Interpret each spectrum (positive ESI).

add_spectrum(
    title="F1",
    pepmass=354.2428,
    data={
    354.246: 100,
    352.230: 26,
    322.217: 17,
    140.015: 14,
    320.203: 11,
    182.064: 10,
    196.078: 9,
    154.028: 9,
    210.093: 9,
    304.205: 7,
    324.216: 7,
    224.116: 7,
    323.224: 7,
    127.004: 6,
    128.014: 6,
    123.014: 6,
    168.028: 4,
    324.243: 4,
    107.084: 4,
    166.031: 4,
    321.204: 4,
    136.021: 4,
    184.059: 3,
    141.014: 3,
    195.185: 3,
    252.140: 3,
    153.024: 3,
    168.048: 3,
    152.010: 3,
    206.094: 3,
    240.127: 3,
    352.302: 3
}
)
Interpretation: Likely formula C20H35NO2S ([M+H]+, ion C20H36NO2S+). This scan alone may not settle the call. Confidence 0.70. Observed at 695 s.
Peak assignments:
- 354.246 precursor
- 322.217 C19H32NOS+ (loss of CH4O)
- 320.203 C19H30NOS+ (loss of CH6O)
- 252.140 C14H22NOS+ (loss of C6H14O)
- 210.093 C11H16NOS+ (loss of C9H20O)
- 196.078 C10H14NOS+ (loss of C10H22O)
- 182.064 C9H12NOS+ (loss of C11H24O)
- 168.048 C8H10NOS+ (loss of C12H26O)
- 166.031 C8H8NOS+ (loss of C12H28O)
- 140.015 C6H6NOS+
- 136.021 C7H6NS+
- 107.084 C8H11+

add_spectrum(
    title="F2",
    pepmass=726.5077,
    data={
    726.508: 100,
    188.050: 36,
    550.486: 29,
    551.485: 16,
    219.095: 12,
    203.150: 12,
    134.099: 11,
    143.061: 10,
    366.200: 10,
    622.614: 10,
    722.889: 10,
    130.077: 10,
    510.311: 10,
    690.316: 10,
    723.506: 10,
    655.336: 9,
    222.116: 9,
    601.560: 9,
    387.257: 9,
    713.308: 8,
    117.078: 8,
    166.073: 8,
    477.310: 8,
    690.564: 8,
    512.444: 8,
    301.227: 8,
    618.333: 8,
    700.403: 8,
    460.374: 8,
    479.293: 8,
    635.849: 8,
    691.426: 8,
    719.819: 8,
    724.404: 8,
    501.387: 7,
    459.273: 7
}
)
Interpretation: Ion formula probably C38H73NNaO10+. Another ion of the same compound would help confirm this. Observed at 675 s.

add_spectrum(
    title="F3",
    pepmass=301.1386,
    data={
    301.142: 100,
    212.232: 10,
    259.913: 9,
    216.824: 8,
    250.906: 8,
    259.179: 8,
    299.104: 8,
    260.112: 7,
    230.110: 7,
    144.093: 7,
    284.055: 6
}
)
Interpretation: Ion formula probably C16H22NaO4+. Another ion of the same compound would help confirm this. Observed at 459 s.

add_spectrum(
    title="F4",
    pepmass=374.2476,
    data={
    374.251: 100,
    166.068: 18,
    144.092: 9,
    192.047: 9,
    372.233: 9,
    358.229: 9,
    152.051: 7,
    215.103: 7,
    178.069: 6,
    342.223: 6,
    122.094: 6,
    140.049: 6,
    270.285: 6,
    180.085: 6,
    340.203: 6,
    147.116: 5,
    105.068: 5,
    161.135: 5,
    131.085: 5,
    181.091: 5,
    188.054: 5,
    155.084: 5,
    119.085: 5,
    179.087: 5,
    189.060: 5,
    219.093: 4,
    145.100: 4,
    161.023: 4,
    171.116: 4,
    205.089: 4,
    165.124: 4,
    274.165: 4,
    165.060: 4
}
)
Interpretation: Likely formula C23H35NOS ([M+H]+, ion C23H36NOS+). Confidence 0.89. Observed at 678 s.
Ranked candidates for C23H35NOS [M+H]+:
- Curacin A, C=CCC(CCC(C)=CC=CCCC=CC1CSC(C2CC2C)=N1)OC 47%
- something else 53%
Peak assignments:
- 374.251 precursor
- 342.223 C22H32NS+ (loss of CH4O)
- 274.165 C17H24NS+ (loss of C6H12O)
- 192.047 C10H10NOS+ (loss of C13H26)
- 180.085 C10H14NS+ (loss of C13H22O)
- 179.087 C14H11+ (loss of C9H25NOS)
- 178.069 C10H12NS+ (loss of C13H24O)
- 171.116 C13H15+
- 166.068 C9H12NS+
- 161.135 C9H21S+
- 155.084 C12H11+
- 152.051 C11H6N+
- 147.116 C11H15+
- 145.100 C11H13+
- 140.049 C10H6N+
- 131.085 C10H11+
- 119.085 C9H11+
- 105.068 C8H9+

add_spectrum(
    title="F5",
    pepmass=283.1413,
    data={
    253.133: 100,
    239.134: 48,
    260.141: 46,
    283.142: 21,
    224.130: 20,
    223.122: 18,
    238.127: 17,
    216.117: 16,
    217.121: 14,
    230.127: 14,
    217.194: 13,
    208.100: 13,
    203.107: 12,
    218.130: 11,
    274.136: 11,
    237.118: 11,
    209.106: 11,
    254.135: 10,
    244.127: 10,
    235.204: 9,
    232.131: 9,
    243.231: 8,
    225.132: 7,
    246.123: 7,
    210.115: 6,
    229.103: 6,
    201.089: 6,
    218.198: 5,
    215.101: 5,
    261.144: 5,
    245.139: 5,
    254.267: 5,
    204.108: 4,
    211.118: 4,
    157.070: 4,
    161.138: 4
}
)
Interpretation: Ion formula probably C17H19N2O2+. Confidence 0.51. Observed at 574 s.
Peak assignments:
- 283.142 precursor
- 253.133 C16H17N2O+ (loss of CH2O)
- 223.122 C15H15N2+ (loss of C2H4O2)
- 217.121 C14H17O2+ (loss of C3H2N2)
- 209.106 C14H13N2+ (loss of C3H6O2)
- 203.107 C13H15O2+ (loss of C4H4N2)
- 201.089 C13H13O2+ (loss of C4H6N2)

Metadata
Source: Cyanobacteria
Mass spectrometer: maXis
Preparation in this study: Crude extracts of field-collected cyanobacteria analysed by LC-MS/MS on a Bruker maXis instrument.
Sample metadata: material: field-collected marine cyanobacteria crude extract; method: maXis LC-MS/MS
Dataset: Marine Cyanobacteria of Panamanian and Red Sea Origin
